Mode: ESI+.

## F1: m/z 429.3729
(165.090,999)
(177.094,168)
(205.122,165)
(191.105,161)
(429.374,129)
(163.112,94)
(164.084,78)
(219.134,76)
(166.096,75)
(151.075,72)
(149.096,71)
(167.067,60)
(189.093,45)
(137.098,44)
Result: The ion is C29H49O2+. Likely class: Prenol lipids. A better scan would help confirm this. tR 9.3 min.
Chance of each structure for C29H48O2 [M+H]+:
- 0.30 C=C(C)CCCC(C)CCCC(C)CCCC1(C)CCc2c(C)c(O)c(C)c(C)c2O1
- 0.03 C=C(C)C(CCC(C)CCCC(C)C)CCC1(C)CCc2c(C)c(O)c(C)c(C)c2O1
- 0.67 other
Peaks:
- m/z 149.096 C10H13O+
- m/z 151.075 C9H11O2+
- m/z 163.112 C11H15O+
- m/z 165.090 C10H13O2+
- m/z 205.122 C13H17O2+
- m/z 429.374 precursor

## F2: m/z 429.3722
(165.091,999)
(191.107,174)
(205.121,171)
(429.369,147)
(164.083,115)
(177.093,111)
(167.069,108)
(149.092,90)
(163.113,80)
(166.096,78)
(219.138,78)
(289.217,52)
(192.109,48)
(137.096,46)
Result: Ion C29H49O2+, likely [M+H]+ of C29H48O2; structure open. Likely class: Prenol lipids. tR 9.3 min.
Chance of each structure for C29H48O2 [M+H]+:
- 0.30 C=C(C)CCCC(C)CCCC(C)CCCC1(C)CCc2c(C)c(O)c(C)c(C)c2O1
- 0.03 C=C(C)C(CCC(C)CCCC(C)C)CCC1(C)CCc2c(C)c(O)c(C)c(C)c2O1
- 0.67 other
Peaks:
- m/z 137.096 C9H13O+
- m/z 164.083 C10H12O2+•
- m/z 165.091 C10H13O2+
- m/z 191.107 C12H15O2+
- m/z 205.121 C13H17O2+
- m/z 219.138 C14H19O2+
- m/z 289.217 C19H29O2+
- m/z 429.369 precursor

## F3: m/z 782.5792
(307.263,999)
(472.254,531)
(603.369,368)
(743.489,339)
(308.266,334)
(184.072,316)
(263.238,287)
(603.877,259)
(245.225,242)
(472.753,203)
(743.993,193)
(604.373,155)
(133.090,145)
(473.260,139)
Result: Not annotated. tR 10.8 min.

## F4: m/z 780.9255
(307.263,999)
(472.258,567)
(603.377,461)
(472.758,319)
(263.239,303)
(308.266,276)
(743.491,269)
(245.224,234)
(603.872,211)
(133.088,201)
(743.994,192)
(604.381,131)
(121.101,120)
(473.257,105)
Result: By mass alone: 121.101 C9H13+. tR 10.8 min.

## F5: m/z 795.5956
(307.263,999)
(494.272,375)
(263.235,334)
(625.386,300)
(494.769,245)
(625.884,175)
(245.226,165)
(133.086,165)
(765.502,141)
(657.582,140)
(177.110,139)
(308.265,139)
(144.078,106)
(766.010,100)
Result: Not annotated. tR 10.8 min.

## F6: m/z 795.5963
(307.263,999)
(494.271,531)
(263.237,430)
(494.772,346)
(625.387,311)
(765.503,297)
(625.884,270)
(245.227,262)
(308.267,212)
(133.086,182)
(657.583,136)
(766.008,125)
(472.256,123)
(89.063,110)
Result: No confident match or formula. tR 10.9 min.

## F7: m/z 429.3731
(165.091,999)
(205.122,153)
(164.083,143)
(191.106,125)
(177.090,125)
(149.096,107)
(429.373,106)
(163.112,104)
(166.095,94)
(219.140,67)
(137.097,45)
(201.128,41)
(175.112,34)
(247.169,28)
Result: Ion C29H49O2+, likely [M+H]+ of C29H48O2; structure open. Likely class: Prenol lipids. tR 11.0 min.
Chance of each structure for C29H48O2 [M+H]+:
- 0.30 C=C(C)CCCC(C)CCCC(C)CCCC1(C)CCc2c(C)c(O)c(C)c(C)c2O1
- 0.03 C=C(C)C(CCC(C)CCCC(C)C)CCC1(C)CCc2c(C)c(O)c(C)c(C)c2O1
- 0.67 other
Peaks:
- m/z 149.096 C10H13O+
- m/z 163.112 C11H15O+
- m/z 164.083 C10H12O2+•
- m/z 165.091 C10H13O2+
- m/z 177.090 C11H13O2+
- m/z 191.106 C12H15O2+
- m/z 201.128 C14H17O+
- m/z 205.122 C13H17O2+
- m/z 429.373 precursor

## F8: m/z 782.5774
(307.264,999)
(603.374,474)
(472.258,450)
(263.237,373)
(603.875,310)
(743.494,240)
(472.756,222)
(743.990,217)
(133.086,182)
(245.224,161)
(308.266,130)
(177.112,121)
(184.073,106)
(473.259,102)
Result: Unassigned. tR 11.0 min.

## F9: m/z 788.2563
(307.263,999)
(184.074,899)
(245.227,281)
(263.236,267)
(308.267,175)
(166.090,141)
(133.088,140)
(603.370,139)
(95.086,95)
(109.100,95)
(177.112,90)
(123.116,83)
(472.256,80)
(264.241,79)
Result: By mass alone: 123.116 C9H15+, 95.086 C7H11+. tR 11.0 min.

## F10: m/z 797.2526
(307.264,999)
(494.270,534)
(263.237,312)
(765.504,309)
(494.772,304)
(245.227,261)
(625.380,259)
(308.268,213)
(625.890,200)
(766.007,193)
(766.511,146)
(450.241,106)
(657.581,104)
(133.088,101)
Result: No annotation. tR 11.1 min.

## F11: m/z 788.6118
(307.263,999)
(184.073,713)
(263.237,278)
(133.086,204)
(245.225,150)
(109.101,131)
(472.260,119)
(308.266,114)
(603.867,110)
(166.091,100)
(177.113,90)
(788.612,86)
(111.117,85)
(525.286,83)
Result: Tentatively the lipid PC 36:1 (C44H86NO8P, [M+H]+). A better scan would help confirm this. tR 11.1 min.
Peaks:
- m/z 109.101 C8H13+
- m/z 111.117 C8H15+
- m/z 184.073 C5H15NO4P+
- m/z 788.612 precursor

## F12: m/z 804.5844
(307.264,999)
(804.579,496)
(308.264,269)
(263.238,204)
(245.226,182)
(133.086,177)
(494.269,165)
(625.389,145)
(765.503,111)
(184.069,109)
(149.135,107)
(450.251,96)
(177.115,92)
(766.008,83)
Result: No annotation. tR 11.1 min.

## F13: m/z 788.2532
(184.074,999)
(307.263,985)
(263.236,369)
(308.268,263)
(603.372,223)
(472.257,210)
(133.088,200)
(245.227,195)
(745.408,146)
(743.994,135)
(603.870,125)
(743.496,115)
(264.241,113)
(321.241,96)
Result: Unassigned. tR 11.2 min.

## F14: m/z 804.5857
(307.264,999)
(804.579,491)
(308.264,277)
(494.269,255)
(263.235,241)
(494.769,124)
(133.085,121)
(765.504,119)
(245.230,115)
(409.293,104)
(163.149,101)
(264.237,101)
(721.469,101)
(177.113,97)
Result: Unassigned. tR 11.2 min.

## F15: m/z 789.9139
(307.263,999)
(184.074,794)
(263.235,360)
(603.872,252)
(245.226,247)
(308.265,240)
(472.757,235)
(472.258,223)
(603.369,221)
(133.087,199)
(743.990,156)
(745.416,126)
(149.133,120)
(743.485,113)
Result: By mass alone: 149.133 C11H17+. tR 11.3 min.

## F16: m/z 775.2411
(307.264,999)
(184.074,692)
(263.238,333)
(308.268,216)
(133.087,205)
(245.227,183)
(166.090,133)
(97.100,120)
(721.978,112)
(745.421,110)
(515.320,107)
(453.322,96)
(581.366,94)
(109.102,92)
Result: No annotation. tR 11.3 min.

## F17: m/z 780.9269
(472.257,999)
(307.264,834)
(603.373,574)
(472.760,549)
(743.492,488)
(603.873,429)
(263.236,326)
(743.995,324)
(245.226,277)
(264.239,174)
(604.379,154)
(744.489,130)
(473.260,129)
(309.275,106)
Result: No annotation. tR 11.3 min.

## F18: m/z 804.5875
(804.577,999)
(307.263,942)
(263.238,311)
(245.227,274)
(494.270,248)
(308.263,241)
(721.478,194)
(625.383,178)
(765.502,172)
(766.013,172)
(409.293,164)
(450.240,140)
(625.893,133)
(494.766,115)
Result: No annotation. tR 11.4 min.

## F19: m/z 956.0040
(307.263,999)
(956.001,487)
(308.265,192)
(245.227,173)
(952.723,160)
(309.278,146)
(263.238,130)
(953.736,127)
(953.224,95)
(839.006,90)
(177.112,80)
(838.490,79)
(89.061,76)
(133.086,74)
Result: Unknown. tR 11.4 min.

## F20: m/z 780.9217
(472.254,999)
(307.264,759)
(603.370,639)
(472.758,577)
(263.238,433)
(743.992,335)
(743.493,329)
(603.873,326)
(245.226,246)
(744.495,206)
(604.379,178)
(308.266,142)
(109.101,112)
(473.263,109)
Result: By mass alone: 109.101 C8H13+. tR 11.4 min.

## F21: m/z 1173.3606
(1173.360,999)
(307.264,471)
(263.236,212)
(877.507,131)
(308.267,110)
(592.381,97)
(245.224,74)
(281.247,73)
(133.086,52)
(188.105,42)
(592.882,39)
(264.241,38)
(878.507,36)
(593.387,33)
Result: No annotation. tR 11.5 min.

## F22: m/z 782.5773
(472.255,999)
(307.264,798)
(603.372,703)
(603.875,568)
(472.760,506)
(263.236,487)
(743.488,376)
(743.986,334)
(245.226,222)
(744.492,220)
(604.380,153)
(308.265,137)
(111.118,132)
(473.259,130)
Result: Unknown. tR 11.5 min.

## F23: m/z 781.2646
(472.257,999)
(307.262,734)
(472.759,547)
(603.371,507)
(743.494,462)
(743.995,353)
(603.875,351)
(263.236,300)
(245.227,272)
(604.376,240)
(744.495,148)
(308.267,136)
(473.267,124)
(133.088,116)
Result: Unassigned. tR 11.6 min.

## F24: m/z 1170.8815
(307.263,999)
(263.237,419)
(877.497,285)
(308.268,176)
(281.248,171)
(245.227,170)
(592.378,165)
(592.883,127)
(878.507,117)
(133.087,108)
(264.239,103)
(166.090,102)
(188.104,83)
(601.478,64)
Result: Unknown. tR 11.6 min.

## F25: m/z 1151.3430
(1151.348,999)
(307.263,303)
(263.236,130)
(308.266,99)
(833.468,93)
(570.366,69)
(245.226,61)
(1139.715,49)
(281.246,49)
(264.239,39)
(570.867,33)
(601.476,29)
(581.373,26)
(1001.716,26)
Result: No confident match or formula. tR 12.3 min.

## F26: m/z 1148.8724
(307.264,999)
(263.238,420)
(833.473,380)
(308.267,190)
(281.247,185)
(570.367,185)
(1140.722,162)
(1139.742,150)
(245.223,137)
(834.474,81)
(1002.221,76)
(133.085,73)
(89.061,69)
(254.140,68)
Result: Unassigned. tR 12.4 min.

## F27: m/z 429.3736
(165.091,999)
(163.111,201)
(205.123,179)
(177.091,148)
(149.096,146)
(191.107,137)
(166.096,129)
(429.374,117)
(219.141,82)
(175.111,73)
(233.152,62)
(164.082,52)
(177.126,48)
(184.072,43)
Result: Ion C29H49O2+, likely [M+H]+ of C29H48O2; structure open. Likely class: Prenol lipids. tR 13.2 min.
Chance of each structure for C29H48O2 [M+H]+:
- 0.30 C=C(C)CCCC(C)CCCC(C)CCCC1(C)CCc2c(C)c(O)c(C)c(C)c2O1
- 0.03 C=C(C)C(CCC(C)CCCC(C)C)CCC1(C)CCc2c(C)c(O)c(C)c(C)c2O1
- 0.67 other
Peaks:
- m/z 149.096 C10H13O+
- m/z 163.111 C11H15O+
- m/z 165.091 C10H13O2+
- m/z 175.111 C12H15O+
- m/z 177.091 C11H13O2+
- m/z 177.126 C12H17O+
- m/z 191.107 C12H15O2+
- m/z 205.123 C13H17O2+
- m/z 429.374 precursor

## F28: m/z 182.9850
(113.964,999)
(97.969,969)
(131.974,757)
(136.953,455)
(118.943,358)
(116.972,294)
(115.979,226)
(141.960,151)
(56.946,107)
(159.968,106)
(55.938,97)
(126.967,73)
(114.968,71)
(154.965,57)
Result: Reads as inorganic or metal-containing ion. tR 13.4 min.

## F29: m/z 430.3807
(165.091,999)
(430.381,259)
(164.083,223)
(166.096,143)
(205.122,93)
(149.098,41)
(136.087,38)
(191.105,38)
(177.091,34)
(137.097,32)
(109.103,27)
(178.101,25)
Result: Tentative formulas, best first: C25H53NO2P+ (62% of fragment height). tR 13.5 min.

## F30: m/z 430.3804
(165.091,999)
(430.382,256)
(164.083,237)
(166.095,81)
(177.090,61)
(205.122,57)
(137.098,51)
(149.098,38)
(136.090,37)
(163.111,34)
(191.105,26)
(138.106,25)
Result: Tentative formulas, best first: C25H53NO2P+ (57% of fragment height). tR 13.5 min.

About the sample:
Mass spectrometer: maXis
Sample: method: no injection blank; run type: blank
Dataset: GFOP - Food - Plate15 grain
MassIVE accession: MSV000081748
